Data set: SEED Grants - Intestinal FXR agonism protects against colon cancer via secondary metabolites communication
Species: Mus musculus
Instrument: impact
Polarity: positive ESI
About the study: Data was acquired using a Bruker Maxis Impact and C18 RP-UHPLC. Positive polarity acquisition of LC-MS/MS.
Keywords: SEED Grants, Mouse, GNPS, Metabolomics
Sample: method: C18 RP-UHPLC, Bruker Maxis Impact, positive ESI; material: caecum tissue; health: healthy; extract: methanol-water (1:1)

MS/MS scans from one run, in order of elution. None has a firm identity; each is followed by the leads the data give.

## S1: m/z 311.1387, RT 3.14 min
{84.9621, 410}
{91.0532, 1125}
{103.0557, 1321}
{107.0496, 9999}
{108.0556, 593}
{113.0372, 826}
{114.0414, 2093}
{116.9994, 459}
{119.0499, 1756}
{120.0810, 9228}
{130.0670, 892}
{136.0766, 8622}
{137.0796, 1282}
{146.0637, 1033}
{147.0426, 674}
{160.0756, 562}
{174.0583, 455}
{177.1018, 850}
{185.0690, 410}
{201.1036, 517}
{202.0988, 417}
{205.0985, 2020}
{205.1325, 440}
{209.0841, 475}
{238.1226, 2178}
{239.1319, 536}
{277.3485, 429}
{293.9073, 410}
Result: [M+H]+ of C18H18N2O3; probably cyclo(L-Tyr-Phe), O=C1NC(Cc2ccc(O)cc2)C(=O)NC1Cc1ccccc1 or a near isomer.
Candidates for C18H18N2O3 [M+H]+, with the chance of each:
- cyclo(L-Tyr-Phe), O=C1NC(Cc2ccc(O)cc2)C(=O)NC1Cc1ccccc1 0.72
- not listed 0.28
Peaks:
- 238.1226 C16H16NO+ (C2H3NO2 lost)
- 177.1018 C10H13N2O+
- 160.0756 C10H10NO+
- 136.0766 C8H10NO+
- 120.0810 C8H10N+
- 119.0499 C8H7O+
- 107.0496 C7H7O+

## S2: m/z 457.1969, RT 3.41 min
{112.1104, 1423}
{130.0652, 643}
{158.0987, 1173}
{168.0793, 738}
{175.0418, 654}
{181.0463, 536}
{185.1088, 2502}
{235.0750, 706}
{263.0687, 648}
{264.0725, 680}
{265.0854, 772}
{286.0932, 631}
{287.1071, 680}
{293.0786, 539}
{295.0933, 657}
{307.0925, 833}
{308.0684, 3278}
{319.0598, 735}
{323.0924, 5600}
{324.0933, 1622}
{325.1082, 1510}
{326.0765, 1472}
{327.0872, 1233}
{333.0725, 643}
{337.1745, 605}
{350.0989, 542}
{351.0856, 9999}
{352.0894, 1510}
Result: Best ion formula, uncertain: C24H29N2O7+.

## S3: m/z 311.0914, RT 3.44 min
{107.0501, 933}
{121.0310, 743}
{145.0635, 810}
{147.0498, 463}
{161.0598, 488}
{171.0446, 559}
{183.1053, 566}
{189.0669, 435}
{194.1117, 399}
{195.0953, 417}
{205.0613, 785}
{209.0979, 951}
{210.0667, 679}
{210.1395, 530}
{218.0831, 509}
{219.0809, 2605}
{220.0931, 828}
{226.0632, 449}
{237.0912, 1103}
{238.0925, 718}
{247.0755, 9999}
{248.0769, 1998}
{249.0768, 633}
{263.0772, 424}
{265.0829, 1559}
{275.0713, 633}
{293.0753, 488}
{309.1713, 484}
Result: C18H15O5+; most likely C18H14O5 as [M+H]+. No structure assigned.
Peaks:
- 275.0713 C18H11O3+ (2 H2O lost)
- 247.0755 C17H11O2+ (CH2O2 + H2O lost)
- 237.0912 C16H13O2+ (C2H2O3 lost)
- 219.0809 C16H11O+ (C2H4O4 lost)
- 171.0446 C11H7O2+
- 161.0598 C10H9O2+
- 107.0501 C7H7O+

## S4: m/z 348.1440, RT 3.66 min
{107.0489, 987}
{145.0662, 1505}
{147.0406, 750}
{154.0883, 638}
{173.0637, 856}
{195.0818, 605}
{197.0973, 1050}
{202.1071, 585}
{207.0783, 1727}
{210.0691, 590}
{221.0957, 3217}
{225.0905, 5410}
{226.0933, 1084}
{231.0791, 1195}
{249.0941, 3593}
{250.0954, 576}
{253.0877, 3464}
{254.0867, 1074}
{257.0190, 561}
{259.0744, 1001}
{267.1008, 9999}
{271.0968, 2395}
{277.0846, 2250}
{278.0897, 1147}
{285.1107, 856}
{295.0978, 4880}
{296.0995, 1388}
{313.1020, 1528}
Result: Composition C18H22NO6+; not identified further. A better scan would help confirm this.
Peaks:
- 295.0978 C18H15O4+ (2 H2O + NH3 lost)
- 271.0968 C16H15O4+ (C2H7NO2 lost)
- 267.1008 C17H15O3+ (CH7NO3 lost)
- 225.0905 C15H13O2+
- 221.0957 C16H13O+
- 202.1071 C9H16NO4+
- 197.0973 C14H13O+
- 107.0489 C7H7O+

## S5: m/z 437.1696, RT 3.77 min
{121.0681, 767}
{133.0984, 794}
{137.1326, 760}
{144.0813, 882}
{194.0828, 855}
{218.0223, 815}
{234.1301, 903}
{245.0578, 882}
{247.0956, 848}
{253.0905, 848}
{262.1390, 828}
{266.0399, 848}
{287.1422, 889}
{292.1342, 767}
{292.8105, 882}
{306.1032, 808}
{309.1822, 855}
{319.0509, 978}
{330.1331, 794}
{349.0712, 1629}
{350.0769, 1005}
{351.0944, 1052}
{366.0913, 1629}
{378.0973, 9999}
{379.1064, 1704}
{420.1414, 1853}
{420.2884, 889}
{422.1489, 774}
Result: Precursor loses C3H9N to 378.0973. Fragments with one fitting formula: 144.0813 C10H10N+, 137.1326 C10H17+.

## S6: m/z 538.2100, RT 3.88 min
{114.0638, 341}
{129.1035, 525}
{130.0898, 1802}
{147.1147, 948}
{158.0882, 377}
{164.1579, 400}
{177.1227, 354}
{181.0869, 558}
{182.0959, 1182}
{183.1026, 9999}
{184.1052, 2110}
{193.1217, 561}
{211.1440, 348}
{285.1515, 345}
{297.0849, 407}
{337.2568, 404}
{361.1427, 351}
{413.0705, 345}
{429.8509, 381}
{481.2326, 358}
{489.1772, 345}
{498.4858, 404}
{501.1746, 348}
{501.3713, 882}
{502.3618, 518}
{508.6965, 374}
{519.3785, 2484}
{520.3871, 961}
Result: Best ion formula, uncertain: C22H36NO14+. A better scan would help confirm this.
Peaks:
- 193.1217 C12H17O2+
- 183.1026 C10H15O3+
- 182.0959 C13H12N+
- 181.0869 C10H13O3+

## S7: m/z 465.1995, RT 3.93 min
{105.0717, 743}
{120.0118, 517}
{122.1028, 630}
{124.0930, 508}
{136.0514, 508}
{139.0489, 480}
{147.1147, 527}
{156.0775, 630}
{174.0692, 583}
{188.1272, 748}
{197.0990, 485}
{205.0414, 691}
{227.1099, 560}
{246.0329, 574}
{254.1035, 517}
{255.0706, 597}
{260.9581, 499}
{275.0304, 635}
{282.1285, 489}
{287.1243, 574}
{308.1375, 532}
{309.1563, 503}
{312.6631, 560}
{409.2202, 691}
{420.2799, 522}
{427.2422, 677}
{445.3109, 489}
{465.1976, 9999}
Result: Composition C24H30N2NaO6+; not identified further. This ion alone may not settle the call.

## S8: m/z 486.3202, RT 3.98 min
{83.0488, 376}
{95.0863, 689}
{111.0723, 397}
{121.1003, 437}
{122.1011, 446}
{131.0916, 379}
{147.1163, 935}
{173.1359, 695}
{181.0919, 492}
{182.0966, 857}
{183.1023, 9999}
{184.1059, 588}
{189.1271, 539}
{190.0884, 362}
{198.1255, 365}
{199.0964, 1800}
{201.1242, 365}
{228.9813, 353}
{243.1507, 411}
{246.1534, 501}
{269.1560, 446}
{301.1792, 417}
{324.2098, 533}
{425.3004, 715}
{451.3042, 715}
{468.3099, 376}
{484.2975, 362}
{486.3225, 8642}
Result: Best ion formula, uncertain: C29H44NO5+.
Peaks:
- 486.3225 C29H44NO5+ precursor
- 301.1792 C19H25O3+
- 199.0964 C10H15O4+
- 189.1271 C13H17O+
- 183.1023 C10H15O3+
- 182.0966 C13H12N+
- 147.1163 C11H15+
- 95.0863 C7H11+

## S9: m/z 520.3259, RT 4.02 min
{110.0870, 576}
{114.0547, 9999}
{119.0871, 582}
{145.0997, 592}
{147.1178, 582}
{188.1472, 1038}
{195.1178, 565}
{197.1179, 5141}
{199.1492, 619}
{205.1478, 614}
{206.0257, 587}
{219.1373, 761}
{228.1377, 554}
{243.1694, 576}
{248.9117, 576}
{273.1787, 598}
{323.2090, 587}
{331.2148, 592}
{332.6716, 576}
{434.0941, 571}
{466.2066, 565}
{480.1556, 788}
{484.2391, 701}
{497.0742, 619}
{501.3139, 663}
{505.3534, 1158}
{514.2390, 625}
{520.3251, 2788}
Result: Fragments with one fitting formula: 147.1178 C11H15+, 114.0547 C5H8NO2+.

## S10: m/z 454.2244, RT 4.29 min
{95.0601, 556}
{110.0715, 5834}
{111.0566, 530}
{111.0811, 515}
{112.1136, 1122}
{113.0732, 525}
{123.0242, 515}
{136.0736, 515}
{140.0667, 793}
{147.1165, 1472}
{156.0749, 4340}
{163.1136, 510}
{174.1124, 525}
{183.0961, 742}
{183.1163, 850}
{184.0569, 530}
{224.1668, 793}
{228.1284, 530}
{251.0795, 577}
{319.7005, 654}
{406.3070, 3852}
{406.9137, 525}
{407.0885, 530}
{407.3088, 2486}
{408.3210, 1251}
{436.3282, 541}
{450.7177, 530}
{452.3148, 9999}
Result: Fragments with one fitting formula: 147.1165 C11H15+, 111.0811 C7H11O+, 110.0715 C5H8N3+, 95.0601 C5H7N2+.

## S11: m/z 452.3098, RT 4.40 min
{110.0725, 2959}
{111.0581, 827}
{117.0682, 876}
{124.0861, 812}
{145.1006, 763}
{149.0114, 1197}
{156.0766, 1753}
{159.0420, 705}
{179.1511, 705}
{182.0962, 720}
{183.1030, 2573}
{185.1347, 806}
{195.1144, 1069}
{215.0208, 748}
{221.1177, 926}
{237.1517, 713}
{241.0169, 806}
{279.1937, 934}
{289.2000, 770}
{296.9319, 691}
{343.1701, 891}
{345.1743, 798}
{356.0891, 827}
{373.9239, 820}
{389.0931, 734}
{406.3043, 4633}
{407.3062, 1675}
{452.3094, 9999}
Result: Precursor loses CH2O2 to 406.3043. Fragments with one fitting formula: 156.0766 C6H10N3O2+, 145.1006 C11H13+.

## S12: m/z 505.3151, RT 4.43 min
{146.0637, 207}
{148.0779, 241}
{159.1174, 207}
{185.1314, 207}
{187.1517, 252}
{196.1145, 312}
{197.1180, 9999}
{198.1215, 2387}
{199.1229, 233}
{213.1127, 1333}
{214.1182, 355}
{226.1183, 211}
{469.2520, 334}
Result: Best ion formula, uncertain: C29H45O7+. A better scan would help confirm this.
Peaks:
- 213.1127 C11H17O4+
- 197.1180 C11H17O3+

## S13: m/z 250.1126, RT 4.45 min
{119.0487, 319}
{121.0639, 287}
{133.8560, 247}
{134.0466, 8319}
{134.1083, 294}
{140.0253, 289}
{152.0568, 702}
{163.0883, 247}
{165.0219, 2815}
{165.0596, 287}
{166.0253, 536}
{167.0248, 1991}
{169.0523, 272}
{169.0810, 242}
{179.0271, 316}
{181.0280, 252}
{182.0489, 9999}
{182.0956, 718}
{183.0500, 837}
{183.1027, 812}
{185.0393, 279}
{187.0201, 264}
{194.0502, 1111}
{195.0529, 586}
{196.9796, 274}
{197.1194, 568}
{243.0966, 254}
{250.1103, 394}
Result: C11H16N5S+; most likely C11H15N5S as [M+H]+. No structure assigned. A better scan would help confirm this.
Candidates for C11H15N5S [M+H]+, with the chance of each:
- N-(3-methylbut-2-enyl)-2-methylsulfanyl-7H-purin-6-amine, CSc1nc(NCC=C(C)C)c2[nH]cnc2n1 0.13
- not listed 0.87
Peaks:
- 250.1103 C11H16N5S+ precursor
- 194.0502 C7H8N5S+ (C4H8 lost)
- 182.0489 C6H8N5S+ (C5H8 lost)
- 134.0466 C5H4N5+

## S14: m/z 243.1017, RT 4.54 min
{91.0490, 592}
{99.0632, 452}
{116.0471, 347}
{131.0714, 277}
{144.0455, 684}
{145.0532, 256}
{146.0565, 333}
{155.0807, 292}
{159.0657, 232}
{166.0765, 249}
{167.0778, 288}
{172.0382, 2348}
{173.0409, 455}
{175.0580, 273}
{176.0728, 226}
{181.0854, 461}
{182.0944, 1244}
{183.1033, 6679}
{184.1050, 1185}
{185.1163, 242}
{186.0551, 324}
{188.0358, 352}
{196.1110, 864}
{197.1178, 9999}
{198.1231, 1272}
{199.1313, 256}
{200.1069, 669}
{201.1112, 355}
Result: Best ion formula, uncertain: C15H15O3+. A better scan would help confirm this. Some main peaks are unassigned, so the spectrum may be mixed.

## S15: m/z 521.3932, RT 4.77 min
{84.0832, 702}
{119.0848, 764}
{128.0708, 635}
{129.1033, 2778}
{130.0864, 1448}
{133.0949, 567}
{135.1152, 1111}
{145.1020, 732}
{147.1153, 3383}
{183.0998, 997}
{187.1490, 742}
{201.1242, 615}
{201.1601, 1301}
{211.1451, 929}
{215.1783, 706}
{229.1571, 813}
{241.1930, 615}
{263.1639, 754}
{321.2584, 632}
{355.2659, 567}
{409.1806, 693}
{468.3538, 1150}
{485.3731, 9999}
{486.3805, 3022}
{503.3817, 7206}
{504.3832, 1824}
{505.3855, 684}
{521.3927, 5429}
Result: C30H53N2O5+; most likely C30H52N2O5 as [M+H]+. No structure assigned. Likely class: Steroids and steroid derivatives. A better scan would help confirm this.
Candidates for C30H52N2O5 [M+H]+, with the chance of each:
- Lys-CDCA, CC(CCC(=O)NC(CCCCN)C(=O)O)C1CCC2C3C(O)CC4CC(O)CCC4(C)C3CCC12C 0.14
- Lys-DCA, CC(CCC(=O)NC(CCCCN)C(=O)O)C1CCC2C3CCC4CC(O)CCC4(C)C3CC(O)C12C 0.04
- CC(CCC(=O)NCCCCC(N)C(=O)O)C1CCC2C3C(O)CC4CC(O)CCC4(C)C3CCC12C (in silico) 0.04
- not listed 0.78
Peaks:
- 521.3927 C30H53N2O5+ precursor
- 486.3805 C30H50N2O3+•
- 485.3731 C30H49N2O3+ (2 H2O lost)
- 263.1639 C16H23O3+
- 211.1451 C11H19N2O2+
- 201.1601 C10H21N2O2+
- 201.1242 C9H17N2O3+
- 187.1490 C14H19+
- 145.1020 C11H13+
- 130.0864 C6H12NO2+
- 129.1033 C6H13N2O+
- 128.0708 C6H10NO2+
- 119.0848 C9H11+

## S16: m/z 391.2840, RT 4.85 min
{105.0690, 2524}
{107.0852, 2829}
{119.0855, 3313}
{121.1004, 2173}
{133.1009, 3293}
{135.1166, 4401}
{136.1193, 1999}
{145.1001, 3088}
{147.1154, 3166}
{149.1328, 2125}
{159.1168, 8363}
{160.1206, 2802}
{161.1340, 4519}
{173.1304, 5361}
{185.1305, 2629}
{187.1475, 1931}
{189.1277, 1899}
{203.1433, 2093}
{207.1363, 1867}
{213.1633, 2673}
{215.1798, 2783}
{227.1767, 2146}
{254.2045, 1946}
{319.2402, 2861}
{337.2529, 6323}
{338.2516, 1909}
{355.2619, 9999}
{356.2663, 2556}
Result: Composition C24H39O4+; not identified further. A better scan would help confirm this.

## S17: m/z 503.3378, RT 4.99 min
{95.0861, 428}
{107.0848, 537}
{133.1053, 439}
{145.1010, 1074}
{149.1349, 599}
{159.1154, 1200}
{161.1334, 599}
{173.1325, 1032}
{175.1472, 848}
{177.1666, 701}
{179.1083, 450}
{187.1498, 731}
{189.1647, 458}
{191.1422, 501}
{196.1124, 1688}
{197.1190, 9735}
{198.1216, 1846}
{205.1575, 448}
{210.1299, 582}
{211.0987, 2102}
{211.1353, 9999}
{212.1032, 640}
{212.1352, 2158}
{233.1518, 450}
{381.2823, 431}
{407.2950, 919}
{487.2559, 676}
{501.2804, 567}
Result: Fragments with one fitting formula: 173.1325 C13H17+, 161.1334 C12H17+, 145.1010 C11H13+.

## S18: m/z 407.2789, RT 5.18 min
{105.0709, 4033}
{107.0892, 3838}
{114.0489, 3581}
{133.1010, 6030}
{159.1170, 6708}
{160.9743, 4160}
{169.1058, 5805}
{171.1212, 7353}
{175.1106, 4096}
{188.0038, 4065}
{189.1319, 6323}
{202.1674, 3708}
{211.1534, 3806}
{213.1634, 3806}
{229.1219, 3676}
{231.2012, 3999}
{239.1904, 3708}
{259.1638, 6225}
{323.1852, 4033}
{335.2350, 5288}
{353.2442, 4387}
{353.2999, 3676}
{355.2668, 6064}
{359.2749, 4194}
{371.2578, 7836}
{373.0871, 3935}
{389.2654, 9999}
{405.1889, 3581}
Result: Best ion formula, uncertain: C24H39O5+. Some main peaks are unassigned, so the spectrum may be mixed.

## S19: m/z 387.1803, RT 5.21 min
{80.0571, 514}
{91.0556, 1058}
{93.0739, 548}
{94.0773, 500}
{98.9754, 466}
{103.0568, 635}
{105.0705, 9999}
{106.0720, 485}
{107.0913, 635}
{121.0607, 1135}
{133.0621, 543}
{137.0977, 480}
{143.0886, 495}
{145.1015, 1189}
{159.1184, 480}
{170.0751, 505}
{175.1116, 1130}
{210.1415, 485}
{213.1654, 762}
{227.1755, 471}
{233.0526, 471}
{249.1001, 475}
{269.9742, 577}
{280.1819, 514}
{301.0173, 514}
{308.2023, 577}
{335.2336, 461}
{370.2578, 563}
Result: C22H27O6+; most likely C22H26O6 as [M+H]+. No structure assigned.
Candidates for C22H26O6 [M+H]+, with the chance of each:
- Cc1ccc(C2OC3COC(c4ccc(C)cc4)OC3C(C(O)CO)O2)cc1 0.44
- Cc1cccc(C2OC3COC(c4cccc(C)c4)OC3C(C(O)CO)O2)c1 0.07
- Cc1ccc(C2OC3COC(c4ccccc4C)OC3C(C(O)CO)O2)cc1 0.07
- not listed 0.42
Peaks:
- 175.1116 C12H15O+
- 145.1015 C11H13+
- 105.0705 C8H9+
